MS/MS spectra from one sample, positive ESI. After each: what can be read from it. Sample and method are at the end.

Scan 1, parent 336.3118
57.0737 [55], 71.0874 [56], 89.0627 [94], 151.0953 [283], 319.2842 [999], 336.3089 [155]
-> Tentative composition C18H42NO4+. Another ion of the same compound would help confirm this. Confidence 0.82. Elutes at 1.6 min.
Peak assignments: m/z 336.3089 C18H42NO4+ precursor; m/z 319.2842 C18H39O4+ (NH3 lost)

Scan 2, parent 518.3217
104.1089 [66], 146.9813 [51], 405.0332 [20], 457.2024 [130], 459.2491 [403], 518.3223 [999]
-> Likely the lipid LPC 16:0 (C24H50NO7P, [M+Na]+). Confidence 0.76. Elutes at 1.8 min.
Peak assignments: m/z 518.3223 C24H50NNaO7P+ precursor; m/z 459.2491 C21H41NaO7P+ (C3H9N lost); m/z 146.9813 C2H5NaO4P+

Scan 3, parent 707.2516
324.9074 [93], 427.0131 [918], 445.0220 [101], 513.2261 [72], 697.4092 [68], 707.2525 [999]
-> Candidate ion formulas, none certain: C27H48O19P+ (score 0.25, explains 80%). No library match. Elutes at 1.9 min.

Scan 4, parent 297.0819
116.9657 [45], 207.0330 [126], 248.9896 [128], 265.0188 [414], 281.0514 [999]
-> Reads as siloxane background ion. Confidence 0.95. Elutes at 2.1 min.

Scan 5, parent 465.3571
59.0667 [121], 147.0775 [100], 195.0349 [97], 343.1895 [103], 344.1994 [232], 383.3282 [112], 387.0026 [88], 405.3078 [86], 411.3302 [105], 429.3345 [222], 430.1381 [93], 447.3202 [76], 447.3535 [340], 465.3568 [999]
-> Tentative composition C28H49O5+. A better scan would help confirm this. Elutes at 1.8 min.

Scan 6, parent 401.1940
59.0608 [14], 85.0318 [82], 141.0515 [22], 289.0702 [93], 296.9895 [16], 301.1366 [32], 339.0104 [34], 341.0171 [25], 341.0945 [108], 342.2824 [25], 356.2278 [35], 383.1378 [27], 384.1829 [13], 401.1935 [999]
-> Tentative composition C21H30NaO6+. Elutes at 1.5 min.

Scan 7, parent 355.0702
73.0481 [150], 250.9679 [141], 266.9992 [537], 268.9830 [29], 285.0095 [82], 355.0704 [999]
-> Reads as siloxane background ion. Confidence 0.95. Elutes at 2.1 min.

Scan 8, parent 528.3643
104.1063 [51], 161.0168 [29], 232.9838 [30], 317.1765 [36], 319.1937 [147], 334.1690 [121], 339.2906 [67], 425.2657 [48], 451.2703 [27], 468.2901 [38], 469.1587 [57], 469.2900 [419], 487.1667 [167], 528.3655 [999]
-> Neutral losses: C3H9N to 469.2900. Small ions: 104.1063 C5H14NO+. No confident formula. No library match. Elutes at 1.9 min.

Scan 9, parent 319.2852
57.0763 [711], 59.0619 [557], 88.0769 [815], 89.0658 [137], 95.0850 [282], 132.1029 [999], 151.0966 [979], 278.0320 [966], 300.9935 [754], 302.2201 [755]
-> Tentative composition C18H39O4+. A better scan would help confirm this. Elutes at 1.6 min.

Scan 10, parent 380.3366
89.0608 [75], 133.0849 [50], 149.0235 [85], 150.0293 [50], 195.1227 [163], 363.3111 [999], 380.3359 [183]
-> [M+NH4]+ of C20H42O5; probably 3,6,9,12-Tetraoxatetracosan-1-ol, CCCCCCCCCCCCOCCOCCOCCOCCO or a near isomer. Likely class: Organooxygen compounds. Confidence 0.73. Elutes at 1.6 min.
Possible structures for C20H42O5 [M+NH4]+ (probability): 0.73 3,6,9,12-Tetraoxatetracosan-1-ol, CCCCCCCCCCCCOCCOCCOCCOCCO; 0.03 2-[2-[2-[2-(9-methylundecoxy)ethoxy]ethoxy]ethoxy]ethanol, CCC(C)CCCCCCCCOCCOCCOCCOCCO; 0.03 2-[2-[2-[2-(10-methylundecoxy)ethoxy]ethoxy]ethoxy]ethanol, CC(C)CCCCCCCCCOCCOCCOCCOCCO; 0.21 not listed
Peak assignments: m/z 380.3359 C20H46NO5+ precursor; m/z 363.3111 C20H43O5+ (NH3 lost); m/z 195.1227 C8H19O5+ (C12H27N lost)

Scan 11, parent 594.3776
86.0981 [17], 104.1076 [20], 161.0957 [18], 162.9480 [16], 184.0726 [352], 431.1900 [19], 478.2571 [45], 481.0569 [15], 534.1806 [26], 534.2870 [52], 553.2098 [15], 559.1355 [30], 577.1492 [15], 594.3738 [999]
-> A weak lead: PC 21:1;O, C29H56NO9P, [M+H]+. Confidence 0.58. Elutes at 1.7 min.
Peak assignments: m/z 594.3738 C29H57NO9P+ precursor; m/z 478.2571 C22H41NO8P+ (C7H16O lost); m/z 184.0726 C5H15NO4P+; m/z 161.0957 C11H13O+; m/z 104.1076 C5H14NO+

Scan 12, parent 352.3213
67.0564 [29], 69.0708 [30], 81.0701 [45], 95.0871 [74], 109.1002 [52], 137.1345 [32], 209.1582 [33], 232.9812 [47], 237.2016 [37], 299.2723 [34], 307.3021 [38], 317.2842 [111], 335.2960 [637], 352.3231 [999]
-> Tentative composition C22H42NO2+. Another ion of the same compound would help confirm this. Confidence 0.84. Elutes at 2.0 min.
Peak assignments: m/z 352.3231 C22H42NO2+ precursor; m/z 335.2960 C22H39O2+ (NH3 lost); m/z 317.2842 C22H37O+ (H2O + NH3 lost); m/z 299.2723 C22H35+ (2 H2O + NH3 lost); m/z 81.0701 C6H9+; m/z 69.0708 C5H9+

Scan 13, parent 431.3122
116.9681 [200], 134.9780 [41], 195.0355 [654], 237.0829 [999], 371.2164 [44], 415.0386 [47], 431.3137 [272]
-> Tentative composition C25H44NaO4+. Another ion of the same compound would help confirm this. Much of the strong signal is not assigned to this ion. Elutes at 2.0 min.

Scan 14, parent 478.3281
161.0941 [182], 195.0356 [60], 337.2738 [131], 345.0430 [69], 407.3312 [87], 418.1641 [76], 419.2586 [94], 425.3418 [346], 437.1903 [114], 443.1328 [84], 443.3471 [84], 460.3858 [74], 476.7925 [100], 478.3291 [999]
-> Tentative composition C24H49NO6P+. A better scan would help confirm this. Elutes at 1.6 min.

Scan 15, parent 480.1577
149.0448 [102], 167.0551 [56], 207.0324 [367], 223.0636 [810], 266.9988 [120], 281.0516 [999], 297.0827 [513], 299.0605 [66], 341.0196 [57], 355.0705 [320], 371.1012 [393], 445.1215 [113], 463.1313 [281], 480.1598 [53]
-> Neutral losses: NH3 to 463.1313, H2O + NH3 to 445.1215. No confident formula. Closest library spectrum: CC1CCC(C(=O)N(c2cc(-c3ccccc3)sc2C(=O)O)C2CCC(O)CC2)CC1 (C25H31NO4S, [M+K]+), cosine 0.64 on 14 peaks; too weak to name it. Elutes at 2.1 min.

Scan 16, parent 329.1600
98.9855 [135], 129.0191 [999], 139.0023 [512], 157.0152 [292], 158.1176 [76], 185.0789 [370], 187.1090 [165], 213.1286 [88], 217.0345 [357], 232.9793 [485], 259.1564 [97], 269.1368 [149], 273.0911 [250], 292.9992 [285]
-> Tentative composition C16H25O7+. Elutes at 1.5 min.

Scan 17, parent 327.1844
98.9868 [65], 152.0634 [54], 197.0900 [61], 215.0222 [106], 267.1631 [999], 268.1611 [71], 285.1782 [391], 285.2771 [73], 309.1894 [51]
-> Reads as metal adduct ion. Confidence 0.59. Elutes at 1.5 min.

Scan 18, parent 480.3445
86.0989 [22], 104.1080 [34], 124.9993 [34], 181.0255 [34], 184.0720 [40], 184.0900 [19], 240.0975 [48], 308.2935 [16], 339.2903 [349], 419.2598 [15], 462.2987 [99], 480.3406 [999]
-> Small ions: 104.1080 C5H14NO+. Candidate ion formulas, none certain: C26H46N3O5+ (score 0.10, explains 57%). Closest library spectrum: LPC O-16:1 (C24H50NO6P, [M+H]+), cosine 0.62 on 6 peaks; too weak to name it. Elutes at 1.9 min.

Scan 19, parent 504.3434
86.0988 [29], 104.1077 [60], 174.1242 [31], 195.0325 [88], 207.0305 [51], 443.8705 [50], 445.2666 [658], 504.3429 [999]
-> Tentative composition C24H52NNaO6P+. Elutes at 1.9 min.

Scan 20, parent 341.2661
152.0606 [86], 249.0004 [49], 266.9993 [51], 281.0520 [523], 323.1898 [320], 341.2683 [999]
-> Tentative composition C18H38NaO4+. Another ion of the same compound would help confirm this. Elutes at 1.9 min.

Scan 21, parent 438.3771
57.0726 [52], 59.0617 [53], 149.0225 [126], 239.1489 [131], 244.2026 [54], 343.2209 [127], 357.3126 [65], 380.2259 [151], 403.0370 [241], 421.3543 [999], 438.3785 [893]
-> Likely formula C23H48O6 ([M+NH4]+, ion C23H52NO6+). A better scan would help confirm this. Confidence 0.74. Elutes at 1.8 min.
Possible structures for C23H48O6 [M+NH4]+ (probability): 0.30 2-[2-[2-[2-(2-tridecoxyethoxy)ethoxy]ethoxy]ethoxy]ethanol, CCCCCCCCCCCCCOCCOCCOCCOCCOCCO; 0.70 not listed
Peak assignments: m/z 438.3785 C23H52NO6+ precursor; m/z 421.3543 C23H49O6+ (NH3 lost); m/z 239.1489 C10H23O6+ (C13H29N lost)

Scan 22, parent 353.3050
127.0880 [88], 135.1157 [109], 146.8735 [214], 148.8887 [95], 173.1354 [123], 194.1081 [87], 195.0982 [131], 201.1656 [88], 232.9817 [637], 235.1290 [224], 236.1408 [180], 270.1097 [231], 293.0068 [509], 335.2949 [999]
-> Tentative composition C22H41O3+. Elutes at 1.9 min.

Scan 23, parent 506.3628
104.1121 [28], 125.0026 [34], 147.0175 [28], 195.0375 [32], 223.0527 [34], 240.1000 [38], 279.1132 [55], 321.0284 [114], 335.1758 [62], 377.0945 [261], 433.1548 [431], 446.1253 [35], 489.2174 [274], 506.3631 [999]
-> Tentative composition C26H53NO6P+. Much of the strong signal is not assigned to this ion. Elutes at 2.1 min.

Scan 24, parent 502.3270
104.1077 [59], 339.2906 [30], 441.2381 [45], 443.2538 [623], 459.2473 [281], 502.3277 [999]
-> Likely the lipid LPC O-16:1 (C24H50NO6P, [M+Na]+). Confidence 0.83. Elutes at 1.9 min.
Peak assignments: m/z 502.3277 C24H50NNaO6P+ precursor; m/z 443.2538 C21H41NaO6P+ (C3H9N lost); m/z 339.2906 C21H39O3+ (C3H11NNaO3P lost); m/z 104.1077 C5H14NO+

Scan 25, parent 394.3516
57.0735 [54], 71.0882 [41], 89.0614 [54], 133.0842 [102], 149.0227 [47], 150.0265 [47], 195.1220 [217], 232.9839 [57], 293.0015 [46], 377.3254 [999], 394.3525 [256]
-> Tentative composition C21H48NO5+. A better scan would help confirm this. Confidence 0.75. Elutes at 1.8 min.
Possible structures for C21H44O5 [M+NH4]+ (probability): 0.29 2-[2-[2-(2-tridecoxyethoxy)ethoxy]ethoxy]ethanol, CCCCCCCCCCCCCOCCOCCOCCOCCO; 0.05 2-[2-[2-[2-(11-methyldodecoxy)ethoxy]ethoxy]ethoxy]ethanol, CC(C)CCCCCCCCCCOCCOCCOCCOCCO; 0.66 not listed
Peak assignments: m/z 394.3525 C21H48NO5+ precursor; m/z 377.3254 C21H45O5+ (NH3 lost); m/z 195.1220 C8H19O5+ (C13H29N lost)

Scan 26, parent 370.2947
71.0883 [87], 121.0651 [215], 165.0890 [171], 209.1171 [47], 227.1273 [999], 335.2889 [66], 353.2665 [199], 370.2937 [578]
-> Tentative composition C21H40NO4+. A better scan would help confirm this. Confidence 0.88. Elutes at 1.6 min.
Possible structures for C21H36O4 [M+NH4]+ (probability): 0.06 2-[2-[2-(4-nonylphenoxy)ethoxy]ethoxy]ethanol, CCCCCCCCCc1ccc(OCCOCCOCCO)cc1; 0.06 CCCCCCC(C)(C)c1ccc(OCCOCCOCCO)cc1; 0.88 not listed
Peak assignments: m/z 370.2937 C21H40NO4+ precursor; m/z 227.1273 C12H19O4+ (C9H21N lost); m/z 121.0651 C8H9O+

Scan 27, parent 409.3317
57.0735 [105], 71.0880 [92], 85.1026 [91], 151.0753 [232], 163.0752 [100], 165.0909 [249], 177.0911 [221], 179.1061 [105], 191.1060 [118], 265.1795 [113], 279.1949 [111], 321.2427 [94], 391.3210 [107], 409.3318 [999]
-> Tentative composition C25H45O4+. A better scan would help confirm this. Confidence 0.74. Elutes at 2.0 min.
Peak assignments: m/z 409.3318 C25H45O4+ precursor; m/z 391.3210 C25H43O3+ (H2O lost); m/z 321.2427 C20H33O3+ (C5H12O lost); m/z 279.1949 C17H27O3+ (C8H18O lost); m/z 265.1795 C16H25O3+ (C9H20O lost); m/z 191.1060 C12H15O2+; m/z 179.1061 C11H15O2+; m/z 177.0911 C11H13O2+; m/z 165.0909 C10H13O2+; m/z 163.0752 C10H11O2+; m/z 151.0753 C9H11O2+

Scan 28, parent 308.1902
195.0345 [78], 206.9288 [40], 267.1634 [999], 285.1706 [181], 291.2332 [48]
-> Candidate ion formulas, none certain: C14H30NO4S+ (score 0.09, explains 43%). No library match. Elutes at 1.5 min.

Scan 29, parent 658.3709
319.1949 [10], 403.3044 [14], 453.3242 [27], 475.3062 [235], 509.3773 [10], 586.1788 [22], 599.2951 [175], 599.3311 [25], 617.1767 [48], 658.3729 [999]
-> Tentative composition C31H58NNaO10P+. Elutes at 1.9 min.
Peak assignments: m/z 658.3729 C31H58NNaO10P+ precursor; m/z 599.3311 C29H53NaO9P+ (C2H5NO lost); m/z 599.2951 C28H49NaO10P+ (C3H9N lost); m/z 403.3044 C22H43O6+

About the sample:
Organism listed for the study: Homo sapiens/Rattus norvegicus
Method: QTOF positive mode
Study: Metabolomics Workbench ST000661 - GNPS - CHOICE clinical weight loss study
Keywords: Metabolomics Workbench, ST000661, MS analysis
